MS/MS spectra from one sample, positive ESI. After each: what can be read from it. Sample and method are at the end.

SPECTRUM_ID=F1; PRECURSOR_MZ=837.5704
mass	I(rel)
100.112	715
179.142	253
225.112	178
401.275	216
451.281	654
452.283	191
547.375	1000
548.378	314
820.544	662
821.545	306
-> Neutral losses: NH3 to 820.544. Best ion formula, uncertain: C43H77N6O10+. This ion alone may not settle the call. Estimated probability 0.53. It comes off at 389 s.

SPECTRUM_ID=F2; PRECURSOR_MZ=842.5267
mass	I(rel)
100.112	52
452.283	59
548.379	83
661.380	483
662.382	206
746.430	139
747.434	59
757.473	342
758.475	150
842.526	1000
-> C43H73N5NaO10+; most likely C43H73N5O10 as [M+Na]+. No structure assigned. Class: Peptidomimetics. Estimated probability 0.87. It comes off at 389 s.
Candidates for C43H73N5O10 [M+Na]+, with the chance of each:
0.43 CCC=C(C)C1OC(=O)C(C)N(C)C(=O)C(C(C)C)NC(=O)CN(C)C(=O)C(CC(C)C)N(C)C(=O)C(C(C)C)NC(=O)C(C(C)C)OC(=O)C(C)=CCC(O)C1C
0.24 Aurilide C, CCC=C(C)C1OC(=O)C(C)N(C)C(=O)C(C(C)C)N=C(O)CN(C)C(=O)C(C(C)CC)N(C)C(=O)C(C(C)C)N=C(O)C(C(C)C)OC(=O)C(C)=CCC(O)C1C
0.33 something else

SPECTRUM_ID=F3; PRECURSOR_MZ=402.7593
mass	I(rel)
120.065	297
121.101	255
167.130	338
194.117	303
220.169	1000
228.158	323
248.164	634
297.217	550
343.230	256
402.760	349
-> Fragments with one fitting formula: 121.101 C9H13+, 120.065 C4H10NO3+. It comes off at 390 s.

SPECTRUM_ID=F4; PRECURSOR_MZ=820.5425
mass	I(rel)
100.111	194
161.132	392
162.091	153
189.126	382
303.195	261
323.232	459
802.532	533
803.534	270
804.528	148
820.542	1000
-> Neutral losses: H2O to 802.532. Fragments with one fitting formula: 161.132 C12H17+, 100.111 C6H14N+. It comes off at 372 s.

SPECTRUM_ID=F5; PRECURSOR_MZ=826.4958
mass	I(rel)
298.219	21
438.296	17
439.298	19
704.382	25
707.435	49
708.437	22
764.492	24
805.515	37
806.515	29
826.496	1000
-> C42H69N5NaO10+; most likely C42H69N5O10 as [M+Na]+. No structure assigned. Class: Peptidomimetics. This ion alone may not settle the call. Estimated probability 0.88. It comes off at 390 s.

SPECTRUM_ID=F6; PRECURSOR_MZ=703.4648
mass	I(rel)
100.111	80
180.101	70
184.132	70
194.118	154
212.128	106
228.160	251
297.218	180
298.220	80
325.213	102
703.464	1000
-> Fragment formulas: 297.218 C16H29N2O3+, 228.160 C12H22NO3+, 212.128 C11H18NO3+, 194.118 C11H16NO2+. Tentatively C#CCCCC1OC(=O)C(C(C)CC)N(C)C(=O)C2CCCN2C(=O)C(C(C)C)OC(=O)C(C(C)CC)N(C)C(=O)C(C(C)C)NC(=O)C1C or a related isomer (C38H62N4O8, [M+H]+). Class: Peptidomimetics. Estimated probability 0.52. It comes off at 382 s.

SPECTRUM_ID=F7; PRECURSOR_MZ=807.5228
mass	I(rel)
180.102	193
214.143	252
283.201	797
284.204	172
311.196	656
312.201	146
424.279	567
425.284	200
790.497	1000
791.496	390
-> Neutral losses: NH3 to 790.497. It comes off at 361 s.

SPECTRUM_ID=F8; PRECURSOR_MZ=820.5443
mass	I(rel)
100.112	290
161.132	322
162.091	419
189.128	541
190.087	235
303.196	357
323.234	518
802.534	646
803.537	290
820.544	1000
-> Neutral losses: H2O to 802.534. Fragments with one fitting formula: 161.132 C12H17+, 100.112 C6H14N+. It comes off at 365 s.

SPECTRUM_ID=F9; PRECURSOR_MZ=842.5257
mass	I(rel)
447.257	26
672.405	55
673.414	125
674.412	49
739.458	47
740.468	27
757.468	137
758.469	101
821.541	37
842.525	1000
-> Tentatively CCC=C(C)C1OC(=O)C(C)N(C)C(=O)C(C(C)C)NC(=O)CN(C)C(=O)C(CC(C)C)N(C)C(=O)C(C(C)C)NC(=O)C(C(C)C)OC(=O)C(C)=CCC(O)C1C or a related isomer (C43H73N5O10, [M+Na]+). Class: Peptidomimetics. A better scan would help confirm this. Estimated probability 0.51. It comes off at 375 s.
Candidates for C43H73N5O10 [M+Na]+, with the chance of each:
0.31 CCC=C(C)C1OC(=O)C(C)N(C)C(=O)C(C(C)C)NC(=O)CN(C)C(=O)C(CC(C)C)N(C)C(=O)C(C(C)C)NC(=O)C(C(C)C)OC(=O)C(C)=CCC(O)C1C
0.17 Aurilide C, CCC=C(C)C1OC(=O)C(C)N(C)C(=O)C(C(C)C)N=C(O)CN(C)C(=O)C(C(C)CC)N(C)C(=O)C(C(C)C)N=C(O)C(C(C)C)OC(=O)C(C)=CCC(O)C1C
0.52 something else

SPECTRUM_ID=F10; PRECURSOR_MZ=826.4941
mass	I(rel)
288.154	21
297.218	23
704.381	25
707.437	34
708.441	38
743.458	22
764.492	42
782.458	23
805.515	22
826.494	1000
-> Unknown. It comes off at 380 s.

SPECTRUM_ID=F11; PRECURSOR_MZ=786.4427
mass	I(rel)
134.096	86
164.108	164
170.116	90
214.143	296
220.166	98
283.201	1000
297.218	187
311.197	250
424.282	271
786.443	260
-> Fragments with one fitting formula: 164.108 C10H14NO+, 134.096 C9H12N+. It comes off at 361 s.

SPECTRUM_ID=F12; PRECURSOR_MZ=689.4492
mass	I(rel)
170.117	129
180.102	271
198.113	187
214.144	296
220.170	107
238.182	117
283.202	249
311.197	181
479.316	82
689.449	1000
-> Peaks explained: 283.202 C15H27N2O3+, 214.144 C11H20NO3+, 180.102 C10H14NO2+. Best ion formula, uncertain: C37H61N4O8+. Estimated probability 0.51. It comes off at 354 s.

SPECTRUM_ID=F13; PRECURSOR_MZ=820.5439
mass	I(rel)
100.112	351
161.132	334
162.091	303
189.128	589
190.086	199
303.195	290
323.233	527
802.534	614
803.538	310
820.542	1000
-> Neutral losses: H2O to 802.534. Fragments with one fitting formula: 161.132 C12H17+, 100.112 C6H14N+. It comes off at 370 s.

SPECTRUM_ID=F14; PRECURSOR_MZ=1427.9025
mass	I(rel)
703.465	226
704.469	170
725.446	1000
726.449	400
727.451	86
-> Composition C76H124N8NaO16+; not identified further. This ion alone may not settle the call. Some main peaks are unassigned, so the spectrum may be mixed. It comes off at 386 s.

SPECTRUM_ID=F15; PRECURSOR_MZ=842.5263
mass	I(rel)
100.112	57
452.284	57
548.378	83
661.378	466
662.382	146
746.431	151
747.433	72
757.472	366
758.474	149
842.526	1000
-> C43H73N5NaO10+; most likely C43H73N5O10 as [M+Na]+. No structure assigned. Class: Peptidomimetics. Estimated probability 0.86. It comes off at 387 s.
Candidates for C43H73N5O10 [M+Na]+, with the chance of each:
0.43 CCC=C(C)C1OC(=O)C(C)N(C)C(=O)C(C(C)C)NC(=O)CN(C)C(=O)C(CC(C)C)N(C)C(=O)C(C(C)C)NC(=O)C(C(C)C)OC(=O)C(C)=CCC(O)C1C
0.24 Aurilide C, CCC=C(C)C1OC(=O)C(C)N(C)C(=O)C(C(C)C)N=C(O)CN(C)C(=O)C(C(C)CC)N(C)C(=O)C(C(C)C)N=C(O)C(C(C)C)OC(=O)C(C)=CCC(O)C1C
0.33 something else

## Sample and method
Organism or sample type: Cyanobacteria
MS platform: maXis
Study: Cyanobacteria Plate 32 33 34
